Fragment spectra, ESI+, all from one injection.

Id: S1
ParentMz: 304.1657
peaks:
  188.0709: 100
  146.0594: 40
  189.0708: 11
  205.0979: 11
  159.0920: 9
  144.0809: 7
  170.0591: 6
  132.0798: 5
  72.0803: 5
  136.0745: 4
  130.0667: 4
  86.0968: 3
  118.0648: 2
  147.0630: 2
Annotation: Tentatively Val-trp, CC(C)C(N)C(=O)NC(Cc1c[nH]c2ccccc12)C(=O)O or a related isomer (C16H21N3O3, [M+H]+). Likely class: Carboxylic acids and derivatives. tR 2.9 min.
Peak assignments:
- m/z 72.0803 C4H10N+
- m/z 132.0798 C9H10N+
- m/z 144.0809 C10H10N+
- m/z 146.0594 C9H8NO+
- m/z 159.0920 C10H11N2+
- m/z 170.0591 C11H8NO+
- m/z 188.0709 C11H10NO2+
- m/z 189.0708 C15H9+
- m/z 205.0979 C11H13N2O2+ (loss of C5H9NO)
Structure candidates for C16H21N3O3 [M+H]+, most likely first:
- Val-trp, CC(C)C(N)C(=O)NC(Cc1c[nH]c2ccccc12)C(=O)O: 0.63
- 2-(2-aminopentanoylamino)-3-(1H-indol-3-yl)propanoic acid, CCCC(N)C(=O)NC(Cc1c[nH]c2ccccc12)C(=O)O: 0.07
- tryptophylvaline, CC(C)C(NC(=O)C(N)Cc1c[nH]c2ccccc12)C(=O)O: 0.04
- none of these: 0.26

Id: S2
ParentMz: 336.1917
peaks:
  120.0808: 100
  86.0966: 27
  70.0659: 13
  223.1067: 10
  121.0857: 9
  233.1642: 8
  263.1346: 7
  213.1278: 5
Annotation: Tentatively Phe-Ile-Gly, CCC(C)C(NC(=O)C(N)Cc1ccccc1)C(=O)NCC(=O)O or a related isomer (C17H25N3O4, [M+H]+). tR 2.9 min.
Peak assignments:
- m/z 70.0659 C4H8N+
- m/z 86.0966 C5H12N+
- m/z 120.0808 C8H10N+
- m/z 213.1278 C15H17O+
- m/z 223.1067 C11H15N2O3+
- m/z 233.1642 C14H21N2O+
Structure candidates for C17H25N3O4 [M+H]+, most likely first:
- Phe-Leu-Gly, CC(C)CC(NC(=O)C(N)Cc1ccccc1)C(=O)NCC(=O)O: 0.11
- Phe-Ile-Gly, CCC(C)C(NC(=O)C(N)Cc1ccccc1)C(=O)NCC(=O)O: 0.10
- none of these: 0.79

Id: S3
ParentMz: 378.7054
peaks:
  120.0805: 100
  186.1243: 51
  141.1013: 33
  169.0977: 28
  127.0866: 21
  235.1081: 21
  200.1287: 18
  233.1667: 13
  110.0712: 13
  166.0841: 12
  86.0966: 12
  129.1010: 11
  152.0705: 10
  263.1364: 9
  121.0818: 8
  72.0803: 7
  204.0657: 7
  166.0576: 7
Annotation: Low-mass fragments fit 152.0705 C8H10NO2+, 127.0866 C6H11N2O+, 120.0805 C8H10N+, 110.0712 C5H8N3+, 86.0966 C5H12N+, 72.0803 C4H10N+. Often a marker: 120.0805 (phenylalanine immonium); isomers are possible. tR 3.3 min.

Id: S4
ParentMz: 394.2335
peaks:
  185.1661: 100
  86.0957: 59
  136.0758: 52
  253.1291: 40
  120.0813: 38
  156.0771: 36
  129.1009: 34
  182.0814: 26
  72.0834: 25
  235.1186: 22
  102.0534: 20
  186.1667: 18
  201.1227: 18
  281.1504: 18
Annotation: Composition C20H32N3O5+; not identified further. tR 3.3 min.

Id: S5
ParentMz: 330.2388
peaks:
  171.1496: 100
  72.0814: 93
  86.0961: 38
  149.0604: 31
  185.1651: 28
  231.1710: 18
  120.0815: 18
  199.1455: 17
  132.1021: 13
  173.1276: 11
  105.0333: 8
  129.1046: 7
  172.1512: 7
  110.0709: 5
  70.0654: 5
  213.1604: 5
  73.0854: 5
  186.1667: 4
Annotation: Likely formula C16H31N3O4 ([M+H]+, ion C16H32N3O4+). tR 3.4 min.
Peak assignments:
- m/z 70.0654 C4H8N+
- m/z 72.0814 C4H10N+
- m/z 86.0961 C5H12N+
- m/z 105.0333 C7H5O+
- m/z 110.0709 C5H8N3+
- m/z 120.0815 C8H10N+
- m/z 132.1021 C6H14NO2+
- m/z 149.0604 C9H9O2+
- m/z 171.1496 C9H19N2O+
- m/z 173.1276 C8H17N2O2+
- m/z 185.1651 C10H21N2O+
- m/z 213.1604 C11H21N2O2+
- m/z 231.1710 C11H23N2O3+ (loss of C5H9NO)
Structure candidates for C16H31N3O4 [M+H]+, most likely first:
- Val-Val-Leu, CC(C)CC(NC(=O)C(NC(=O)C(N)C(C)C)C(C)C)C(=O)O: 0.29
- Val-Val-Ile, CCC(C)C(NC(=O)C(NC(=O)C(N)C(C)C)C(C)C)C(=O)O: 0.18
- none of these: 0.53

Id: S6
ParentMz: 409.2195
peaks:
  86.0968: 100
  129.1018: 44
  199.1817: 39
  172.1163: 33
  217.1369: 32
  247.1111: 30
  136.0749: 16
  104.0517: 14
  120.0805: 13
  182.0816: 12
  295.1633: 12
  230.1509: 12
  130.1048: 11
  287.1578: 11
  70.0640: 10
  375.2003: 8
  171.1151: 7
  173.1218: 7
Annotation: Low-mass fragments fit 129.1018 C6H13N2O+, 120.0805 C8H10N+, 86.0968 C5H12N+. tR 3.4 min.

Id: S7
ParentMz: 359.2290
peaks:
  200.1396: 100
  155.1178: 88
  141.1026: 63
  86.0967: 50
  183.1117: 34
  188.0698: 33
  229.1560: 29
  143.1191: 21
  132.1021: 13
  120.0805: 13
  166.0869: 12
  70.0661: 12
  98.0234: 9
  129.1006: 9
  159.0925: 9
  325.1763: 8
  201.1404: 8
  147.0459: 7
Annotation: Likely formula C16H30N4O5 ([M+H]+, ion C16H31N4O5+). tR 3.4 min.
Peak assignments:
- m/z 70.0661 C4H8N+
- m/z 86.0967 C5H12N+
- m/z 98.0234 C4H4NO2+
- m/z 120.0805 C8H10N+
- m/z 132.1021 C6H14NO2+
- m/z 141.1026 C7H13N2O+
- m/z 155.1178 C8H15N2O+
- m/z 159.0925 C10H11N2+
- m/z 166.0869 C9H12NO2+
- m/z 188.0698 C11H10NO2+
- m/z 200.1396 C9H18N3O2+
Structure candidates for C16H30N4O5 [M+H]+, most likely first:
- Asn-Leu-Leu, CC(C)CC(NC(=O)C(CC(C)C)NC(=O)C(N)CC(N)=O)C(=O)O: 0.30
- none of these: 0.70

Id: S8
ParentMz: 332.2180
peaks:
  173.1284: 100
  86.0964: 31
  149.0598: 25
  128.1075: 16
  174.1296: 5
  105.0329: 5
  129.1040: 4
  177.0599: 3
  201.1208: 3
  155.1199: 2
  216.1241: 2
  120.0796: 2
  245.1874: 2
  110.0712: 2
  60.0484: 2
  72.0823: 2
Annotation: Tentatively Ser-Leu-Ile, CCC(C)C(NC(=O)C(CC(C)C)NC(=O)C(N)CO)C(=O)O or a related isomer (C15H29N3O5, [M+H]+). tR 3.4 min.
Peak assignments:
- m/z 86.0964 C5H12N+
- m/z 105.0329 C7H5O+
- m/z 128.1075 C7H14NO+
- m/z 149.0598 C9H9O2+
- m/z 173.1284 C8H17N2O2+
Structure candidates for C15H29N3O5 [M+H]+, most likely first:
- Ser-Leu-Leu, CC(C)CC(NC(=O)C(CC(C)C)NC(=O)C(N)CO)C(=O)O: 0.15
- Ser-Ile-Leu, CCC(C)C(NC(=O)C(N)CO)C(=O)NC(CC(C)C)C(=O)O: 0.05
- Ser-Leu-Ile, CCC(C)C(NC(=O)C(CC(C)C)NC(=O)C(N)CO)C(=O)O: 0.04
- Ser-Ile-Ile, CCC(C)C(NC(=O)C(NC(=O)C(N)CO)C(C)CC)C(=O)O: 0.04
- none of these: 0.72

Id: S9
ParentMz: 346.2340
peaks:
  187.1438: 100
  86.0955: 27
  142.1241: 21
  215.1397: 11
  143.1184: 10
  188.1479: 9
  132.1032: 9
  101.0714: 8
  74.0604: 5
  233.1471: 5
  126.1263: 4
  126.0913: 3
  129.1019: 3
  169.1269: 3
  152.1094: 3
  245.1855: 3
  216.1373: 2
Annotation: Tentatively Thr-Leu-Ile, CCC(C)C(NC(=O)C(CC(C)C)NC(=O)C(N)C(C)O)C(=O)O or a related isomer (C16H31N3O5, [M+H]+). Likely class: Polypeptides. tR 3.5 min.
Peak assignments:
- m/z 74.0604 C3H8NO+
- m/z 86.0955 C5H12N+
- m/z 101.0714 C4H9N2O+
- m/z 143.1184 C7H15N2O+
- m/z 187.1438 C9H19N2O2+
- m/z 215.1397 C10H19N2O3+
Structure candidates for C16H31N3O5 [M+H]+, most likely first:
- Thr-Ile-Leu, CCC(C)C(NC(=O)C(N)C(C)O)C(=O)NC(CC(C)C)C(=O)O: 0.10
- Thr-Ile-Ile, CCC(C)C(NC(=O)C(NC(=O)C(N)C(C)O)C(C)CC)C(=O)O: 0.08
- Thr-Leu-Ile, CCC(C)C(NC(=O)C(CC(C)C)NC(=O)C(N)C(C)O)C(=O)O: 0.05
- Thr-Leu-Leu, CC(C)CC(NC(=O)C(CC(C)C)NC(=O)C(N)C(C)O)C(=O)O: 0.04
- none of these: 0.73

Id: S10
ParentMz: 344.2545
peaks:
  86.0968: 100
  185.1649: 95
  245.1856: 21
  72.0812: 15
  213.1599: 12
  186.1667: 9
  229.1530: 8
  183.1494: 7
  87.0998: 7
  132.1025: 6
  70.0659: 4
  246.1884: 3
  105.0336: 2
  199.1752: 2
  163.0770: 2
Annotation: Tentatively Val-Leu-Ile, CCC(C)C(NC(=O)C(CC(C)C)NC(=O)C(N)C(C)C)C(=O)O or a related isomer (C17H33N3O4, [M+H]+). tR 3.6 min.
Peak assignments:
- m/z 70.0659 C4H8N+
- m/z 72.0812 C4H10N+
- m/z 86.0968 C5H12N+
- m/z 132.1025 C6H14NO2+
- m/z 183.1494 C10H19N2O+
- m/z 185.1649 C10H21N2O+
- m/z 213.1599 C11H21N2O2+
- m/z 245.1856 C12H25N2O3+ (loss of C5H9NO)
Structure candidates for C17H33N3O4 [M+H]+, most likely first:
- Val-Ile-Ile, CCC(C)C(NC(=O)C(NC(=O)C(N)C(C)C)C(C)CC)C(=O)O: 0.06
- Val-Ile-Leu, CCC(C)C(NC(=O)C(N)C(C)C)C(=O)NC(CC(C)C)C(=O)O: 0.04
- Val-Leu-Ile, CCC(C)C(NC(=O)C(CC(C)C)NC(=O)C(N)C(C)C)C(=O)O: 0.03
- none of these: 0.87

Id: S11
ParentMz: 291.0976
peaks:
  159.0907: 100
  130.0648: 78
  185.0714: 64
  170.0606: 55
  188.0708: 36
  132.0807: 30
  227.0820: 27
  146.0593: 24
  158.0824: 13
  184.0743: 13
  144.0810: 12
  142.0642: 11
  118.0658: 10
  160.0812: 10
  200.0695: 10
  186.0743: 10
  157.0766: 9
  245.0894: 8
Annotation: Tentatively Malonyltryptophan, O=C(O)CC(=O)NC(Cc1c[nH]c2ccccc12)C(=O)O (C14H14N2O5, [M+H]+). tR 3.6 min.
Peak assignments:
- m/z 118.0658 C8H8N+
- m/z 130.0648 C9H8N+
- m/z 132.0807 C9H10N+
- m/z 142.0642 C10H8N+
- m/z 144.0810 C10H10N+
- m/z 146.0593 C9H8NO+
- m/z 157.0766 C10H9N2+
- m/z 159.0907 C10H11N2+
- m/z 170.0606 C11H8NO+
- m/z 185.0714 C11H9N2O+
- m/z 188.0708 C11H10NO2+
- m/z 227.0820 C13H11N2O2+ (loss of CH2O2 + H2O)
Structure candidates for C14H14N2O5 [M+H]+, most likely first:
- Malonyltryptophan, O=C(O)CC(=O)NC(Cc1c[nH]c2ccccc12)C(=O)O: 0.66
- none of these: 0.34

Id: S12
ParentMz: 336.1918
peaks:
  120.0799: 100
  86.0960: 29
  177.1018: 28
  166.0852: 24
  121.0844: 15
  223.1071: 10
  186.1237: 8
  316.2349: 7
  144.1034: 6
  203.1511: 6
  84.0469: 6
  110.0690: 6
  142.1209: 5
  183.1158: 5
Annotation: Tentatively Gly-Leu-Phe, CC(C)CC(NC(=O)CN)C(=O)NC(Cc1ccccc1)C(=O)O or a related isomer (C17H25N3O4, [M+H]+). A better scan would help confirm this. tR 3.6 min.
Peak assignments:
- m/z 86.0960 C5H12N+
- m/z 120.0799 C8H10N+
- m/z 166.0852 C9H12NO2+
- m/z 177.1018 C10H13N2O+
- m/z 183.1158 C14H15+
- m/z 186.1237 C8H16N3O2+
- m/z 223.1071 C11H15N2O3+
Structure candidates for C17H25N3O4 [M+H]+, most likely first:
- Gly-Leu-Phe, CC(C)CC(NC(=O)CN)C(=O)NC(Cc1ccccc1)C(=O)O: 0.26
- Gly-Ile-Phe, CCC(C)C(NC(=O)CN)C(=O)NC(Cc1ccccc1)C(=O)O: 0.03
- none of these: 0.71

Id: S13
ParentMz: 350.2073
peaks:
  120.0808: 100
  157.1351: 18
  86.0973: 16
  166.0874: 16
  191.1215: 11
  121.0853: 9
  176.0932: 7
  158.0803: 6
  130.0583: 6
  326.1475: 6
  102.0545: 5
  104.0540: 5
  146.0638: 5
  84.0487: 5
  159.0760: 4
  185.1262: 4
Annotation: Tentatively Ala-Phe-Leu, CC(C)CC(NC(=O)C(Cc1ccccc1)NC(=O)C(C)N)C(=O)O or a related isomer (C18H27N3O4, [M+H]+). A better scan would help confirm this. tR 3.7 min.
Peak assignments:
- m/z 86.0973 C5H12N+
- m/z 102.0545 C4H8NO2+
- m/z 120.0808 C8H10N+
- m/z 158.0803 C7H12NO3+
- m/z 159.0760 C6H11N2O3+

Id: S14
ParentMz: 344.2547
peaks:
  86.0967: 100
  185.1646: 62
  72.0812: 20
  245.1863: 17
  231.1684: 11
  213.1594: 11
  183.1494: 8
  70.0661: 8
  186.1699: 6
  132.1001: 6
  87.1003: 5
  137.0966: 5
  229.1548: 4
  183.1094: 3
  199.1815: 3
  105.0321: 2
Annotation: Tentatively Val-Leu-Ile, CCC(C)C(NC(=O)C(CC(C)C)NC(=O)C(N)C(C)C)C(=O)O or a related isomer (C17H33N3O4, [M+H]+). Likely class: Polypeptides. tR 3.7 min.
Peak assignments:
- m/z 72.0812 C4H10N+
- m/z 86.0967 C5H12N+
- m/z 137.0966 C9H13O+
- m/z 183.1494 C10H19N2O+
- m/z 185.1646 C10H21N2O+
- m/z 213.1594 C11H21N2O2+
- m/z 245.1863 C12H25N2O3+ (loss of C5H9NO)
Structure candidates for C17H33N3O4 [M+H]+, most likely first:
- Val-Ile-Ile, CCC(C)C(NC(=O)C(NC(=O)C(N)C(C)C)C(C)CC)C(=O)O: 0.06
- Val-Ile-Leu, CCC(C)C(NC(=O)C(N)C(C)C)C(=O)NC(CC(C)C)C(=O)O: 0.04
- Val-Leu-Ile, CCC(C)C(NC(=O)C(CC(C)C)NC(=O)C(N)C(C)C)C(=O)O: 0.03
- none of these: 0.87

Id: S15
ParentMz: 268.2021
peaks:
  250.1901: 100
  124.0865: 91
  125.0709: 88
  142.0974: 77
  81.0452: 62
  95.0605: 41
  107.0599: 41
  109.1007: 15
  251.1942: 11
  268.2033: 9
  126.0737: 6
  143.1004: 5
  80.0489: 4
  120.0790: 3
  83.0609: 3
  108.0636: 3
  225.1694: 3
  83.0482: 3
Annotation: Composition C14H26N3O2+; not identified further. Likely class: Fatty Acyls. tR 3.8 min.
Peak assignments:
- m/z 80.0489 C5H6N+
- m/z 81.0452 C4H5N2+
- m/z 95.0605 C5H7N2+
- m/z 107.0599 C6H7N2+
- m/z 109.1007 C8H13+
- m/z 124.0865 C6H10N3+
- m/z 125.0709 C6H9N2O+
- m/z 142.0974 C6H12N3O+
- m/z 268.2033 C14H26N3O2+ (precursor)

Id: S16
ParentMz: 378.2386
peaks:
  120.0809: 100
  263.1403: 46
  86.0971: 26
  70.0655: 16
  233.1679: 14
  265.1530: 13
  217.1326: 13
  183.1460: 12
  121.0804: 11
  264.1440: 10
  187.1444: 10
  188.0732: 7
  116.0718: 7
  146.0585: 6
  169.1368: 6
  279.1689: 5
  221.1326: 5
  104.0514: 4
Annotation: Best ion formula, uncertain: C20H32N3O4+. tR 3.8 min.
Peak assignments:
- m/z 70.0655 C4H8N+
- m/z 86.0971 C5H12N+
- m/z 120.0809 C8H10N+
- m/z 187.1444 C9H19N2O2+
- m/z 217.1326 C13H17N2O+
- m/z 221.1326 C17H17+
Structure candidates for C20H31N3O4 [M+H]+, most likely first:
- Ile-Phe-Val, CCC(C)C(N)C(=O)NC(Cc1ccccc1)C(=O)NC(C(=O)O)C(C)C: 0.06
- Leu-Phe-Val, CC(C)CC(N)C(=O)NC(Cc1ccccc1)C(=O)NC(C(=O)O)C(C)C: 0.05
- none of these: 0.89

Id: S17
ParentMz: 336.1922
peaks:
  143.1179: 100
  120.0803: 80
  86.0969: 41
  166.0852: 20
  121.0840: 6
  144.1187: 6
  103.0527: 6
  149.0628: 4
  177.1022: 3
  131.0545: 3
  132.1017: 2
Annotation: Tentatively Gly-Leu-Phe, CC(C)CC(NC(=O)CN)C(=O)NC(Cc1ccccc1)C(=O)O or a related isomer (C17H25N3O4, [M+H]+). tR 3.8 min.
Peak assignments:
- m/z 86.0969 C5H12N+
- m/z 120.0803 C8H10N+
- m/z 143.1179 C7H15N2O+
- m/z 166.0852 C9H12NO2+
Structure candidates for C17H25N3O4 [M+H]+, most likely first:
- Gly-Ile-Phe, CCC(C)C(NC(=O)CN)C(=O)NC(Cc1ccccc1)C(=O)O: 0.22
- Gly-Leu-Phe, CC(C)CC(NC(=O)CN)C(=O)NC(Cc1ccccc1)C(=O)O: 0.19
- none of these: 0.59

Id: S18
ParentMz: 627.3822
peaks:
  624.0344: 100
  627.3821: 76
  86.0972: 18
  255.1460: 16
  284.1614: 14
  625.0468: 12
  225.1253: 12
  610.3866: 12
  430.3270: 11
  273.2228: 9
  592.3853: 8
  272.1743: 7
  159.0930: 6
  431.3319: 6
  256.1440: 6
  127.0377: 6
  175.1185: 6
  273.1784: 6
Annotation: Best ion formula, uncertain: C28H51N8O8+. A better scan would help confirm this. tR 3.9 min.

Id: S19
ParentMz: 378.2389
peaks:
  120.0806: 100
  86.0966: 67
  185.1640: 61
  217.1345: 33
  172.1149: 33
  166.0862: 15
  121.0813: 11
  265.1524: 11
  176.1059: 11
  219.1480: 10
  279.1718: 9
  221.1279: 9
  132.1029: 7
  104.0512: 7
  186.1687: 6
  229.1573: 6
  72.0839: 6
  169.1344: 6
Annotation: Tentatively Val-Leu-Phe, CC(C)CC(NC(=O)C(N)C(C)C)C(=O)NC(Cc1ccccc1)C(=O)O or a related isomer (C20H31N3O4, [M+H]+). tR 3.9 min.
Peak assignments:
- m/z 86.0966 C5H12N+
- m/z 120.0806 C8H10N+
- m/z 166.0862 C9H12NO2+
- m/z 176.1059 C11H14NO+
- m/z 185.1640 C10H21N2O+
- m/z 221.1279 C12H17N2O2+

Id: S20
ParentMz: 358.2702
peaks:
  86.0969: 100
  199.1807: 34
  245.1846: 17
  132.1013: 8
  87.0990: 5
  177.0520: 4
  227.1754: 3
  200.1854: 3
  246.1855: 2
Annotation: Likely formula C18H35N3O4 ([M+H]+, ion C18H36N3O4+). tR 4.0 min.
Peak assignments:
- m/z 86.0969 C5H12N+
- m/z 132.1013 C6H14NO2+
- m/z 199.1807 C11H23N2O+
Structure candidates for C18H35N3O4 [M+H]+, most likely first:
- Leu-leu-leu, CC(C)CC(N)C(=O)NC(CC(C)C)C(=O)NC(CC(C)C)C(=O)O: 0.15
- Ile-Ile-Ile, CCC(C)C(N)C(=O)NC(C(=O)NC(C(=O)O)C(C)CC)C(C)CC: 0.04
- none of these: 0.81

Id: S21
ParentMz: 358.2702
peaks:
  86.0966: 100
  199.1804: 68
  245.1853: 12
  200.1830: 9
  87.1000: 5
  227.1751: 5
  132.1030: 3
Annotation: Likely formula C18H35N3O4 ([M+H]+, ion C18H36N3O4+). tR 4.0 min.
Peak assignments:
- m/z 86.0966 C5H12N+
- m/z 199.1804 C11H23N2O+
- m/z 227.1751 C12H23N2O2+
- m/z 245.1853 C12H25N2O3+
Structure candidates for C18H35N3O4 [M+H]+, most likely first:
- Leu-leu-leu, CC(C)CC(N)C(=O)NC(CC(C)C)C(=O)NC(CC(C)C)C(=O)O: 0.15
- Ile-Ile-Ile, CCC(C)C(N)C(=O)NC(C(=O)NC(C(=O)O)C(C)CC)C(C)CC: 0.04
- none of these: 0.81

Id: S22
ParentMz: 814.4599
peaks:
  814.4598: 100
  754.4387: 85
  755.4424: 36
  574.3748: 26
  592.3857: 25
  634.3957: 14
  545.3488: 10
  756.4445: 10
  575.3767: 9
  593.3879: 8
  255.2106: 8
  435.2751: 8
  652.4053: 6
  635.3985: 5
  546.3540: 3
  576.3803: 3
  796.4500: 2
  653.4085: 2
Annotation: Losses from the precursor: C2H4O2 to 754.4387, C6H12O6 to 634.3957. tR 4.0 min.

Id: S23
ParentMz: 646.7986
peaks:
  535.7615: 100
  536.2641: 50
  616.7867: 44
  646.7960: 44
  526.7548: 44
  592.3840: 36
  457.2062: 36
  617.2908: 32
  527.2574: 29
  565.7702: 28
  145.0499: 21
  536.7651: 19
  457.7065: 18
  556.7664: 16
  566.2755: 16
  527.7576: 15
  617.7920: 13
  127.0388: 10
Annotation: Losses from the precursor: CH2O to 616.7867. Low-mass fragments fit 127.0388 C6H7O3+. tR 4.1 min.

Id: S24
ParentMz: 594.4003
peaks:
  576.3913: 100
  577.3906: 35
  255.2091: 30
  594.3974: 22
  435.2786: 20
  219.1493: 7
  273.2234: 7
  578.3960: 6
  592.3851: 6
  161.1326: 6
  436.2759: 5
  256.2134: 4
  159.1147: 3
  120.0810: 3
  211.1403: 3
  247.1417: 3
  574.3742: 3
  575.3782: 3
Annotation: Best ion formula, uncertain: C33H56NO8+. A better scan would help confirm this. tR 4.1 min.
Peak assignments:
- m/z 161.1326 C12H17+
- m/z 576.3913 C33H54NO7+ (loss of H2O)
- m/z 594.3974 C33H56NO8+ (precursor)

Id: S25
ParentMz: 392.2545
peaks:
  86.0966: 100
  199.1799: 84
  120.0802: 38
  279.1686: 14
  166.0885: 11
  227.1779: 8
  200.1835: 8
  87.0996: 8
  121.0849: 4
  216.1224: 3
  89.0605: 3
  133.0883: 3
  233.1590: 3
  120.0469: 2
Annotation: Tentatively Leu-Ile-Phe, CCC(C)C(NC(=O)C(N)CC(C)C)C(=O)NC(Cc1ccccc1)C(=O)O or a related isomer (C21H33N3O4, [M+H]+). tR 4.2 min.
Peak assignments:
- m/z 86.0966 C5H12N+
- m/z 120.0802 C8H10N+
- m/z 199.1799 C11H23N2O+
Structure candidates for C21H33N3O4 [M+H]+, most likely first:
- Leu-Leu-Phe, CC(C)CC(N)C(=O)NC(CC(C)C)C(=O)NC(Cc1ccccc1)C(=O)O: 0.14
- Ile-Leu-Phe, CCC(C)C(N)C(=O)NC(CC(C)C)C(=O)NC(Cc1ccccc1)C(=O)O: 0.05
- Ile-Ile-Phe, CCC(C)C(N)C(=O)NC(C(=O)NC(Cc1ccccc1)C(=O)O)C(C)CC: 0.04
- Leu-Ile-Phe, CCC(C)C(NC(=O)C(N)CC(C)C)C(=O)NC(Cc1ccccc1)C(=O)O: 0.03
- none of these: 0.74

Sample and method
Source given for the study: food metagenome
Instrument: maXis
Run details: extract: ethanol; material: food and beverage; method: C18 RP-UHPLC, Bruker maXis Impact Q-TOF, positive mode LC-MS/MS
Data set: Global Foodomics dataset 3500
Repository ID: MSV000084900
